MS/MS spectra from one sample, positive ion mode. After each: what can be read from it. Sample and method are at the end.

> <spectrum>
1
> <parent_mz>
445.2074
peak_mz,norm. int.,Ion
111.0409,6,
112.0482,4,
123.0793,9,C8H11O+
153.0903,5,C9H13O2+
156.0908,4,
159.1167,5,C12H15+
167.1030,4,
169.0913,6,
171.0760,6,
175.0770,9,
187.1155,7,
191.0671,4,
193.0807,8,
193.1134,4,
201.1202,7,
211.1167,4,C8H19O6+
215.1267,4,
217.1238,9,C14H17O2+
219.1367,6,C14H19O2+
235.1339,6,C14H19O3+
247.1302,37,
248.1338,15,
255.1155,4,
265.1427,100,C15H21O4+
266.1475,27,
267.1470,7,
283.1538,6,C15H23O5+
427.1966,5,C21H31O9+ loss of H2O
Annotation: Tentative composition C21H33O10+. This scan alone may not settle the call. Confidence 0.89. It comes off at 2.2 min.

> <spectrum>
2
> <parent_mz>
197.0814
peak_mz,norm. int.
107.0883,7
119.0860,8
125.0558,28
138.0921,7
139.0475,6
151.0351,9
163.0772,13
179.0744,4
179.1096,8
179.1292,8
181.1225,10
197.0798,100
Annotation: Tentative composition C10H13O4+. This scan alone may not settle the call. It comes off at 2.2 min.

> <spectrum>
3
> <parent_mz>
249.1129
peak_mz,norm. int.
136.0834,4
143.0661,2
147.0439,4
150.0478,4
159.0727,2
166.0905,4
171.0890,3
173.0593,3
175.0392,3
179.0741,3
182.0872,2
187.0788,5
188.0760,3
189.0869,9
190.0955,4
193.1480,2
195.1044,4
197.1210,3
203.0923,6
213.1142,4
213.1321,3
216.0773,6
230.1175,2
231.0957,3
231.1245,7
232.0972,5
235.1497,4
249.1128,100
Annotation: Tentative composition C14H17O4+. This scan alone may not settle the call. It comes off at 2.2 min.

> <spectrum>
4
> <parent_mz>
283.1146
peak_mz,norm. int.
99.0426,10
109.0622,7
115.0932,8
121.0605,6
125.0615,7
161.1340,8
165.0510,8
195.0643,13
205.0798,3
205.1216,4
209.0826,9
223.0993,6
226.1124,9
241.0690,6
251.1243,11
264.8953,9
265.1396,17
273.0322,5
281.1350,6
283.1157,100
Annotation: Tentative composition C12H20NaO6+. It comes off at 2.2 min.

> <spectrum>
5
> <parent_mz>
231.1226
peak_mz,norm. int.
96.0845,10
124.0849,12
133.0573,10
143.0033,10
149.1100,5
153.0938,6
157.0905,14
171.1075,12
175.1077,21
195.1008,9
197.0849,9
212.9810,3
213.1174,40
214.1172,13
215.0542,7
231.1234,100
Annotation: Tentative composition C11H19O5+. This ion alone may not settle the call. Some main peaks are unassigned, so the spectrum may be mixed. It comes off at 2.2 min.

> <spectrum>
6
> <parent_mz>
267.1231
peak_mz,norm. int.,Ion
95.0889,5,
111.1201,2,
132.0915,7,
149.0939,4,
169.0829,6,
173.0572,7,
181.1266,6,
187.0739,8,C12H11O2+ loss of C2H8O3
189.0872,5,
192.0777,5,
203.0717,5,
204.0831,7,
206.0911,6,
213.1200,7,
216.0770,2,
219.1026,3,
225.0601,3,
231.0992,5,
231.1178,4,
232.1228,4,
233.0119,5,
233.0777,9,
233.1181,4,
249.1107,100,C14H17O4+ loss of H2O
250.1133,16,
Annotation: Tentative composition C14H19O5+. This ion alone may not settle the call. Confidence 0.65. It comes off at 2.2 min.

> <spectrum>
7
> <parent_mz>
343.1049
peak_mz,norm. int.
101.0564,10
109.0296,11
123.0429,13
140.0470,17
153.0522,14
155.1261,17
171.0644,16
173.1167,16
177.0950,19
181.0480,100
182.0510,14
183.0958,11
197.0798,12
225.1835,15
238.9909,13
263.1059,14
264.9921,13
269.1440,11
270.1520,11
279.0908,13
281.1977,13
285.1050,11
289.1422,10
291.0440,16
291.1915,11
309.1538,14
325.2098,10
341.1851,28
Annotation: Tentative composition C15H19O9+. This scan alone may not settle the call. Some main peaks are unassigned, so the spectrum may be mixed. It comes off at 2.3 min.

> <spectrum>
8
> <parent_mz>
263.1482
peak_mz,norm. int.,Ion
84.0851,8,
97.0994,11,
99.0451,6,C5H7O2+
101.0605,6,C5H9O2+
119.0884,8,
123.0828,5,
125.1011,8,
126.1036,5,
135.0837,5,
169.1180,4,
171.1037,12,
172.9908,5,
181.1210,6,C11H17O2+ loss of CH6O4
187.1576,5,
189.1115,33,C9H17O4+ loss of C3H6O2
190.1272,7,
209.1552,17,
210.1646,6,
217.0853,7,
227.1289,100,C12H19O4+ loss of 2 H2O
227.1625,28,
228.1354,24,
228.1858,11,
241.0937,9,
242.0843,4,
243.1259,7,
245.1388,95,C12H21O5+ loss of H2O
246.1510,18,
Annotation: Tentative composition C12H23O6+. This ion alone may not settle the call. Confidence 0.67. It comes off at 2.3 min.

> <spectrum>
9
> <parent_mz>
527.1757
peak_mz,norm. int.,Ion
121.0281,2,
163.1125,2,
181.0495,100,C9H9O4+
182.0551,4,
185.0827,16,
199.0628,6,
325.0899,6,C15H17O8+
327.0953,2,
343.0997,13,C15H19O9+
344.1017,5,
410.1668,2,
442.1230,2,
Annotation: [M+H]+ of C24H30O13; a weak lead is COc1cc(C(=O)OCC2OC(Oc3cc(OC)c(OC)c(OC)c3)C(O)C(O)C2O)cc(OC)c1O or something close to it. Confidence 0.52. It comes off at 2.3 min.
Possible structures for C24H30O13 [M+H]+ (probability): COc1cc(C(=O)OCC2OC(Oc3cc(OC)c(OC)c(OC)c3)C(O)C(O)C2O)cc(OC)c1O (12%); COc1cc(OC)c(OC2OC(COC(=O)c3cc(OC)c(O)c(OC)c3)C(O)C(O)C2O)c(OC)c1 (in silico) (4%); none of these (84%)

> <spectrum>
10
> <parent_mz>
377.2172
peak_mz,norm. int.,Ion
113.0971,9,C7H13O+
125.0948,10,C8H13O+
167.0626,7,
171.1014,29,C9H15O3+
172.1044,5,
175.1153,5,
179.0579,5,
184.0713,6,
185.1188,6,
189.1116,100,C9H17O4+
203.0857,6,C16H11+
207.0623,8,
217.1127,6,
229.0128,5,
229.0821,5,
244.1458,5,
257.1680,5,
258.0884,8,
258.8069,7,
263.1655,5,C16H23O3+
277.1472,5,
305.1557,5,
311.1368,7,
319.1251,5,
331.1295,6,
356.0759,6,
357.1476,5,
357.1901,7,
Annotation: Tentative composition C18H33O8+. Confidence 0.83. It comes off at 2.3 min.

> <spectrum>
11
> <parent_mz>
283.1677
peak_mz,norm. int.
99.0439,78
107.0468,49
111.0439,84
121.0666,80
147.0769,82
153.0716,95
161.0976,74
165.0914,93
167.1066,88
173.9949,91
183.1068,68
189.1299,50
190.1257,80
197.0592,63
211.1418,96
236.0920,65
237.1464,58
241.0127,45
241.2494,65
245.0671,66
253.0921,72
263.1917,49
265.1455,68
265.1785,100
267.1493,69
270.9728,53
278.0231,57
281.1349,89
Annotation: Tentative composition C19H23O2+. This scan alone may not settle the call. Some main peaks are unassigned, so the spectrum may be mixed. It comes off at 2.3 min.

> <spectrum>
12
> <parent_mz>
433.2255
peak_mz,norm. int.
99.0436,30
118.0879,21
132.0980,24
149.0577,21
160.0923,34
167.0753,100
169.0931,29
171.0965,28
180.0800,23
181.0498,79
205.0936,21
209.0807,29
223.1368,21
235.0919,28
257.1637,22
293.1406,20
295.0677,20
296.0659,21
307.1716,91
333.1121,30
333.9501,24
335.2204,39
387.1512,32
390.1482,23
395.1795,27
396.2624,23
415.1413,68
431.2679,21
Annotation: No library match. No formula scored well. It comes off at 2.3 min.

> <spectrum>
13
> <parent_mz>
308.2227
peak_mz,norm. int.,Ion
117.0877,1,
149.0950,1,C10H13O+
153.0027,2,
163.1121,2,C11H15O+
164.1012,1,
171.0149,1,
173.0079,1,
178.1305,2,
179.1311,2,C11H17NO+•
188.1147,2,
189.1642,2,C14H21+
191.1343,2,
195.1073,2,
199.1248,2,
206.1552,2,C13H20NO+
207.0217,1,
223.1185,2,C12H17NO3+•
228.1286,1,
240.1033,2,
249.1128,2,
262.2173,3,C17H28NO+ loss of CH2O2
264.9319,1,
275.7974,2,
290.1399,2,
290.2128,16,C18H28NO2+ loss of H2O
291.1551,1,
291.2133,7,
308.2213,100,C18H30NO3+ (precursor)
Annotation: Likely formula C18H29NO3 ([M+H]+, ion C18H30NO3+). Confidence 0.82. It comes off at 2.4 min.
Possible structures for C18H29NO3 [M+H]+ (probability): O=C(O)CC1(CN2CC3(CCCCC3)CC2=O)CCCCC1 (38%); none of these (62%)

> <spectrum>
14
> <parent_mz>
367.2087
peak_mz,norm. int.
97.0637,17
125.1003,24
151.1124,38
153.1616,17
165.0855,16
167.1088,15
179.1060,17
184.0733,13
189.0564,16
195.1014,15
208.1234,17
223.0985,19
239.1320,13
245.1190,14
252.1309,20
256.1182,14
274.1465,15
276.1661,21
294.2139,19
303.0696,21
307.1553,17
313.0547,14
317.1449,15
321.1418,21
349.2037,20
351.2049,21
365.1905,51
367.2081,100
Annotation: Tentative composition C18H32NaO6+. The call may need more than this one scan. It comes off at 2.4 min.

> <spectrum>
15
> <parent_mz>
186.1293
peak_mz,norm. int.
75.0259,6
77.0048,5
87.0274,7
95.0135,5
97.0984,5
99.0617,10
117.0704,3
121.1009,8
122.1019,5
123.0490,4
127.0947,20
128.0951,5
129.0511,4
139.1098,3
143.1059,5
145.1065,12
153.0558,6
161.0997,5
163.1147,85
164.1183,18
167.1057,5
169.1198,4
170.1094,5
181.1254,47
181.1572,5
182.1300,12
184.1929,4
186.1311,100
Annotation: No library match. No formula scored well. It comes off at 2.4 min.

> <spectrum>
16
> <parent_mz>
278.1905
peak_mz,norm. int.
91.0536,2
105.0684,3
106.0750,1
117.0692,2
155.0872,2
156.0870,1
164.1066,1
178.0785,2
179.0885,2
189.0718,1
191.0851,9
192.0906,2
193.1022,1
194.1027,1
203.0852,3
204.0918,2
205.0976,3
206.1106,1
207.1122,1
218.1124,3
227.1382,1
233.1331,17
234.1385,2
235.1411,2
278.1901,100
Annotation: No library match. Formula candidates: C20H24N+ (48% of fragment height). Top candidate: [M+H]+ of C20H23N. If C20H24N+: fragment formulas: 233.1331 C18H17+, 193.1022 C15H13+, 191.0851 C15H11+, 117.0692 C9H9+, 91.0536 C7H7+. Precursor loses C2H7N to 233.1331. It comes off at 2.4 min.

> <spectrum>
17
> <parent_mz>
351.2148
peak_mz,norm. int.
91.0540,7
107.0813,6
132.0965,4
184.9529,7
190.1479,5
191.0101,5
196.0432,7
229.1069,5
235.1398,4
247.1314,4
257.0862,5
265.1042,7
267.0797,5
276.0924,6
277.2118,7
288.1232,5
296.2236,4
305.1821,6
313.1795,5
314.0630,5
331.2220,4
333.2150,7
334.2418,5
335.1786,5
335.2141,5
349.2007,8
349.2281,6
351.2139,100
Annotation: Tentative composition C20H31O5+. This scan alone may not settle the call. It comes off at 2.4 min.

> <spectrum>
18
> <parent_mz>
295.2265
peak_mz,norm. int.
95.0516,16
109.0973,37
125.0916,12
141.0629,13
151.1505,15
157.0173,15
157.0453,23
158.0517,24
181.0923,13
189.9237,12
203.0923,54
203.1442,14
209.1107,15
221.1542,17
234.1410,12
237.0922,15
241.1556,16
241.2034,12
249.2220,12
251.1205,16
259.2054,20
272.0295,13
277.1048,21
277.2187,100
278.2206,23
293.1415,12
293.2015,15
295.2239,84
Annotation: Ion formula C18H31O3+; adduct and structure open. Some main peaks are unassigned, so the spectrum may be mixed. It comes off at 2.4 min.

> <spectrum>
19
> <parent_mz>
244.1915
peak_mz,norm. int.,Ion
97.0664,10,
125.0931,9,
150.1050,11,C10H14O+•
162.0827,10,
180.1714,4,
184.0856,8,
189.1128,9,
208.1395,11,
226.1798,100,C13H24NO2+ loss of H2O
Annotation: Tentative composition C13H26NO3+. Confidence 0.74. It comes off at 2.4 min.

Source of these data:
MS platform: maXis
Run type: blank
Study: Skin psoriasis molecular cartography study - full data - Subject 1-22
Keywords: Skin, Psoriasis
